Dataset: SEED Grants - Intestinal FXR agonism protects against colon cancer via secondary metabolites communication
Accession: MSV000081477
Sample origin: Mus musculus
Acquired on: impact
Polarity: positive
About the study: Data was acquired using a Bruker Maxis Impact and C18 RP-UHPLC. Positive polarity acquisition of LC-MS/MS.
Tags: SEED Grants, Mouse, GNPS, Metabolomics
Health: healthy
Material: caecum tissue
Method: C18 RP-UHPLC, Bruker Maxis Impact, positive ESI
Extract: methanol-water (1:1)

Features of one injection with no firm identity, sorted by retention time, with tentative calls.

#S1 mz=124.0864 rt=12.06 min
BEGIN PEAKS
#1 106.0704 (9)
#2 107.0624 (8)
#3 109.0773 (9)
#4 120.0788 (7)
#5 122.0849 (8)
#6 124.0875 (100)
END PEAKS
Best ion formula, uncertain: C6H10N3+.

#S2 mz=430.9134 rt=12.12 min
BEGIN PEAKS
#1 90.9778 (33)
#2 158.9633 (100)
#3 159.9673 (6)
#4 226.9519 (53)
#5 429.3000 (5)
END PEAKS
Probably not a sample metabolite as such: salt cluster ion, C6H6O12Na7+.

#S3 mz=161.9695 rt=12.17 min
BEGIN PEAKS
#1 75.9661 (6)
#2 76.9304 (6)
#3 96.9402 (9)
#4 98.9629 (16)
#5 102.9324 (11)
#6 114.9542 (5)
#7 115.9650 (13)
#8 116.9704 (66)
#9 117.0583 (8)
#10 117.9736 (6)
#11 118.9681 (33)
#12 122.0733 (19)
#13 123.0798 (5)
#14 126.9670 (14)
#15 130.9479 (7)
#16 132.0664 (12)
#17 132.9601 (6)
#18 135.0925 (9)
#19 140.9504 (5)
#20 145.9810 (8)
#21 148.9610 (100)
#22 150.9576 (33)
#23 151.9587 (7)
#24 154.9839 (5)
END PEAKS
Likely inorganic or metal-containing ion.

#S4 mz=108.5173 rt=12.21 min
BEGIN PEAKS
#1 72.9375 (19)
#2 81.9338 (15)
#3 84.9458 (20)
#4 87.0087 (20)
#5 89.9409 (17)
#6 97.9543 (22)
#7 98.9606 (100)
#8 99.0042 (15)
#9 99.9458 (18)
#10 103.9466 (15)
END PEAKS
Likely inorganic or metal-containing ion. This scan alone may not settle the call.

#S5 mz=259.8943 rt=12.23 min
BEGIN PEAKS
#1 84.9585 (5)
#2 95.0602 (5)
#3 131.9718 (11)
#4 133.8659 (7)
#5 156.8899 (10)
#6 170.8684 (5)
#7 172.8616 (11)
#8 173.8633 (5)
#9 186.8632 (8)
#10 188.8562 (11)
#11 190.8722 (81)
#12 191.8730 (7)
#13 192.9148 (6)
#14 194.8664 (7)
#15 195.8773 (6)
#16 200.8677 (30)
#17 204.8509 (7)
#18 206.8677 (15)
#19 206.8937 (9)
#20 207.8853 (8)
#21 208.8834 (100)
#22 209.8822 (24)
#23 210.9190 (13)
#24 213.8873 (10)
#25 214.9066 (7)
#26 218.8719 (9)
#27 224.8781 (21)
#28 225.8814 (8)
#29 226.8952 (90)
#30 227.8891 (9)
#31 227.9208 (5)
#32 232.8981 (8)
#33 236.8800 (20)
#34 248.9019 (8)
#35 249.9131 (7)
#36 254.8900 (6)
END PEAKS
Likely inorganic or metal-containing ion.

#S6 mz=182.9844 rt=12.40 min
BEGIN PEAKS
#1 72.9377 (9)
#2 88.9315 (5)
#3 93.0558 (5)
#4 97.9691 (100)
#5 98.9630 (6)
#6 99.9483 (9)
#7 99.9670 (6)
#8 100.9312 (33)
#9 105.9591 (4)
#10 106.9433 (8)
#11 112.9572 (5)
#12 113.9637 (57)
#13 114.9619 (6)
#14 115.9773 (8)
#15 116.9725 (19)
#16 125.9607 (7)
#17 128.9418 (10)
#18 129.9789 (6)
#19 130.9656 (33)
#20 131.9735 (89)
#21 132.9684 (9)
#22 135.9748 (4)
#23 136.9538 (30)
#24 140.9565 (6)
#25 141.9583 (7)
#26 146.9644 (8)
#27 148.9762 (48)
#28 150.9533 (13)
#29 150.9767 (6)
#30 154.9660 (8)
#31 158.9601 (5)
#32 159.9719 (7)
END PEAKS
Likely inorganic or metal-containing ion.

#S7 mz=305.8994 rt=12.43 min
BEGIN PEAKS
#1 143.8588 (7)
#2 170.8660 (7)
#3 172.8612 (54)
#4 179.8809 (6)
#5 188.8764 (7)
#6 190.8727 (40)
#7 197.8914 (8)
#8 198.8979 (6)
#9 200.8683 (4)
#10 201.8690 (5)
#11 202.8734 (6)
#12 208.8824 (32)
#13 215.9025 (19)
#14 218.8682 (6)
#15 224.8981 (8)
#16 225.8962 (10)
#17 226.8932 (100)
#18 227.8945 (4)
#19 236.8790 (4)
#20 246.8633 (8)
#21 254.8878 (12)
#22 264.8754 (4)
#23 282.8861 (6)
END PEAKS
Likely inorganic or metal-containing ion.

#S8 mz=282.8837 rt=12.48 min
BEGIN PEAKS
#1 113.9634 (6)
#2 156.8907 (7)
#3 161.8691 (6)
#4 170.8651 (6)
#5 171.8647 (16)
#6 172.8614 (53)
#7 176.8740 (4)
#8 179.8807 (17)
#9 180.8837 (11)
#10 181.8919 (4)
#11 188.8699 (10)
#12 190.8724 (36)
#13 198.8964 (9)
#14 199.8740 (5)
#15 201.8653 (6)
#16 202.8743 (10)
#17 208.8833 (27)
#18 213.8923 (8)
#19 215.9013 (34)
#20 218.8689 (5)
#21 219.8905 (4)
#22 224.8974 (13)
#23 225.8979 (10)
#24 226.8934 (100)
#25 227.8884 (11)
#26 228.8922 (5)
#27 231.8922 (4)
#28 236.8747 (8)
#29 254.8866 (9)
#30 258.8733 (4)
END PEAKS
Likely inorganic or metal-containing ion.

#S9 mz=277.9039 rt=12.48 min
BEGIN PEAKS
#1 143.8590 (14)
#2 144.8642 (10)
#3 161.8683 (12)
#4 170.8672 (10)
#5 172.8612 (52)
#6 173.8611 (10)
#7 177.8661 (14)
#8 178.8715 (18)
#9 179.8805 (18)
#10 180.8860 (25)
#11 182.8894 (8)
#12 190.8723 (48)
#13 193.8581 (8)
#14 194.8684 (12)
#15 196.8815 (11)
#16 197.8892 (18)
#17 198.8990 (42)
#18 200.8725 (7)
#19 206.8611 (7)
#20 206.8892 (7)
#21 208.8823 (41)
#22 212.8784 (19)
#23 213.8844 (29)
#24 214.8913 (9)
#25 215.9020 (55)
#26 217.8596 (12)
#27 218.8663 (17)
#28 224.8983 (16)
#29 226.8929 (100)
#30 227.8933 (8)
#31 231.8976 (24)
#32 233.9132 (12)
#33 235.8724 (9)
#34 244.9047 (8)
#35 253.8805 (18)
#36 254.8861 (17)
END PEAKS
Likely inorganic or metal-containing ion.
